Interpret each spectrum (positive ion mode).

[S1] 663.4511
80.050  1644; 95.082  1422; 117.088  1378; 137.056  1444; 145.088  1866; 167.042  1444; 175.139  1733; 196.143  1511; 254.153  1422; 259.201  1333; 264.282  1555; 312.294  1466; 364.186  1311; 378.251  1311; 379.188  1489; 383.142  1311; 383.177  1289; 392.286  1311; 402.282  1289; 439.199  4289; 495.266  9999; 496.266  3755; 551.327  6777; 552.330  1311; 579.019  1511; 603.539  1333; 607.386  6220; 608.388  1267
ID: Tentatively Tris(2,4-di-tert-butylphenyl)phosphate, CC(C)(C)c1ccc(OP(=O)(Oc2ccc(C(C)(C)C)cc2C(C)(C)C)Oc2ccc(C(C)(C)C)cc2C(C)(C)C)c(C(C)(C)C)c1 or a related isomer (C42H63O4P, [M+H]+). Retention 9.6 min.

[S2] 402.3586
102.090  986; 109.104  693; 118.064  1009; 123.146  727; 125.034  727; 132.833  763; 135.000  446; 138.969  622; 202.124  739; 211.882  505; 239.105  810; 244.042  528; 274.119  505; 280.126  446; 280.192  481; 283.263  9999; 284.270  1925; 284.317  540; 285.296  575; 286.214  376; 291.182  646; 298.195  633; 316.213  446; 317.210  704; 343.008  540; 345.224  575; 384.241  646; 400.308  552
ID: Best ion formula, uncertain: C23H48NO4+. Retention 7.2 min.
Peak formulas, by exact mass: m/z 118.064 C8H8N+; m/z 283.263 C18H35O2+

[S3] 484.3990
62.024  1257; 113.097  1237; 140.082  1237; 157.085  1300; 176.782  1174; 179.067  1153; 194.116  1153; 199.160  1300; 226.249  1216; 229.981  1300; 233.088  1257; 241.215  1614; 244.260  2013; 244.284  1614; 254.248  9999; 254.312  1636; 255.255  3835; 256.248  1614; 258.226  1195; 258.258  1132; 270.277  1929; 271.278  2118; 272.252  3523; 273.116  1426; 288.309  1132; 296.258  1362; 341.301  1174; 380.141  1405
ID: Best ion formula, uncertain: C28H54NO5+. Retention 9.7 min.

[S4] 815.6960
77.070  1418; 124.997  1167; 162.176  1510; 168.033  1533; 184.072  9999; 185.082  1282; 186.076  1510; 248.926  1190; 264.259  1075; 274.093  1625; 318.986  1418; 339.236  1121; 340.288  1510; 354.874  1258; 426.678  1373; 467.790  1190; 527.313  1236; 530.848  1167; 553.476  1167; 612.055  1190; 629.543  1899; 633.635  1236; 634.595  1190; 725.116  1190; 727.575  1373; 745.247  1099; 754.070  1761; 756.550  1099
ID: Likely the lipid SM 42:1;O2 (C47H95N2O6P, [M+H]+). Retention 7.0 min.

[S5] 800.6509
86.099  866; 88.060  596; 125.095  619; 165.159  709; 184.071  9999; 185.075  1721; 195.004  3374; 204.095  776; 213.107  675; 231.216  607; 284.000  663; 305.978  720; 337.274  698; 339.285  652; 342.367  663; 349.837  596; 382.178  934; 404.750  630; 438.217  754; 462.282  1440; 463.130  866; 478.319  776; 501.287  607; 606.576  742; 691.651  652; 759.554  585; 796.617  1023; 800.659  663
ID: Best ion formula, uncertain: C46H91NO7P+. Retention 9.2 min.

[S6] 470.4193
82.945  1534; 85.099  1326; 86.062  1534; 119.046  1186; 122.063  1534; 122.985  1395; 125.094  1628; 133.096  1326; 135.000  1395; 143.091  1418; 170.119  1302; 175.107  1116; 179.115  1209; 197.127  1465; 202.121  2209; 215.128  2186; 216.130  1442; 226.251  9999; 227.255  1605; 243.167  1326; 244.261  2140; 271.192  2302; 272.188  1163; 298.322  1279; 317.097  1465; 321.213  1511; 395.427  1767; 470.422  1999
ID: Best ion formula, uncertain: C28H56NO4+. Much of the strong signal is not assigned to this ion. Retention 8.2 min.

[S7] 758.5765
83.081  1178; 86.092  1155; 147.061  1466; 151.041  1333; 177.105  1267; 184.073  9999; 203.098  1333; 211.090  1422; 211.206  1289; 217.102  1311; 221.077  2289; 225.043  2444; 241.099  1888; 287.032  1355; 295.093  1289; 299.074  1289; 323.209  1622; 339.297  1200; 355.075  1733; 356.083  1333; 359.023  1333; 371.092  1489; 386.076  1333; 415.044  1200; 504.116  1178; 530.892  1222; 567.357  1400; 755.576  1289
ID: Best ion formula, uncertain: C42H81NO8P+. This scan alone may not settle the call. Retention 12.1 min.

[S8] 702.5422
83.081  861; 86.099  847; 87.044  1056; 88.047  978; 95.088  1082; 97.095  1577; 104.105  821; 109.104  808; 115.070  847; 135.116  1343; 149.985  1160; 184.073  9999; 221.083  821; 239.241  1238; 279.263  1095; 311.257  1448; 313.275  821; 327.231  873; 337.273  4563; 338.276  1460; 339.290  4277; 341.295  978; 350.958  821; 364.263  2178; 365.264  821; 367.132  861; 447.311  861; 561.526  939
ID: Best ion formula, uncertain: C39H77NO7P+. Retention 10.0 min.
Peak formulas, by exact mass: m/z 87.044 C4H7O2+; m/z 135.116 C10H15+; m/z 184.073 C5H15NO4P+; m/z 311.257 C19H35O3+; m/z 313.275 C19H37O3+; m/z 337.273 C21H37O3+; m/z 339.290 C21H39O3+; m/z 364.263 C25H34NO+; m/z 561.526 C37H69O3+

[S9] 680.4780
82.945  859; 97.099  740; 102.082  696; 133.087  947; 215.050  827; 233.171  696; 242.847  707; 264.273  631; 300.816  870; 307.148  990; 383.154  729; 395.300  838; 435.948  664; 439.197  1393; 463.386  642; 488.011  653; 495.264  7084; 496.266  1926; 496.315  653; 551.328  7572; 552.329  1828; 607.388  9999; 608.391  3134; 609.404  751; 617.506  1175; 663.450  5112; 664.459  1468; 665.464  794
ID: Best ion formula, uncertain: C42H67NO4P+. Another ion of the same compound would help confirm this. Retention 9.4 min.
Peak formulas, by exact mass: m/z 307.148 C24H19+; m/z 495.264 C30H40O4P+; m/z 551.328 C34H48O4P+; m/z 607.388 C38H56O4P+ loss of C4H11N; m/z 609.404 C38H58O4P+ loss of C4H9N; m/z 663.450 C42H64O4P+ loss of NH3; m/z 664.459 C42H65O4P+•

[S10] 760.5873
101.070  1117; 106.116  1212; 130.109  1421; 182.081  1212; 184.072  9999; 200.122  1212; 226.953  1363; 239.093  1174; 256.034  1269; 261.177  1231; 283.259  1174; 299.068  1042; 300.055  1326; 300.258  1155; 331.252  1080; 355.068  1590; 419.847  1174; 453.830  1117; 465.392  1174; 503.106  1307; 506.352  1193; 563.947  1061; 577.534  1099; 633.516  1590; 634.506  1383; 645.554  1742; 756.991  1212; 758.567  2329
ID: Likely the lipid PC 34:1 (C42H82NO8P, [M+H]+). Retention 12.5 min.

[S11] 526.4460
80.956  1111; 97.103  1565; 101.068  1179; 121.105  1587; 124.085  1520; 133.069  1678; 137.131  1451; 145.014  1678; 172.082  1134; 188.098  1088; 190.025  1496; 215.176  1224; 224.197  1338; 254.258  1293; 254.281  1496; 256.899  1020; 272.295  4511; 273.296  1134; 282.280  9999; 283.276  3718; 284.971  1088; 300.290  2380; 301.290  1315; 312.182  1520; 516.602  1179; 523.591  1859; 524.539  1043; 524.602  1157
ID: Best ion formula, uncertain: C31H60NO5+. Much of the strong signal is not assigned to this ion. Retention 10.5 min.

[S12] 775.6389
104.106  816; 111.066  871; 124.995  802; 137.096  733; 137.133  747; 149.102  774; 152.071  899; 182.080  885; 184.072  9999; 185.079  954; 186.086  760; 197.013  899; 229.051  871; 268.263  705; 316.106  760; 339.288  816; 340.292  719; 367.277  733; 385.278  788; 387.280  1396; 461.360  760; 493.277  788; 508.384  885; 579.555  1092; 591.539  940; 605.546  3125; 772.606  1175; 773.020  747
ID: C43H88N2O7P+; most likely C43H84NO7P as [M+NH4]+. No structure assigned. Retention 8.5 min.
Peak formulas, by exact mass: m/z 104.106 C5H14NO+; m/z 137.096 C9H13O+; m/z 137.133 C10H17+; m/z 152.071 C8H10NO2+; m/z 182.080 C9H12NO3+; m/z 184.072 C5H15NO4P+; m/z 268.263 C17H34NO+; m/z 339.288 C21H39O3+

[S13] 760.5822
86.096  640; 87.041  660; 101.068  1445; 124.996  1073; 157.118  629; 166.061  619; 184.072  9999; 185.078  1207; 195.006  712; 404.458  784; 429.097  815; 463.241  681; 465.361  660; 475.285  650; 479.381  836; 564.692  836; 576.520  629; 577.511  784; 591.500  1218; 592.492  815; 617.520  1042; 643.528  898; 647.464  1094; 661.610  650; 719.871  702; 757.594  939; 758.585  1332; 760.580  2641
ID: C42H83NO8P+; most likely C42H82NO8P as [M+H]+. No structure assigned. Class: Glycerophospholipids. Retention 10.5 min.
Peak formulas, by exact mass: m/z 86.096 C5H12N+; m/z 184.072 C5H15NO4P+; m/z 195.006 C5H8O6P+; m/z 592.492 C36H66NO5+; m/z 643.528 C41H71O5+; m/z 647.464 C35H68O8P+; m/z 760.580 C42H83NO8P+ (precursor)

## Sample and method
Acquired on: maXis
Method: maXis
Run type: blank
Data set: Rapid Response non-CF1
Tags: sputum
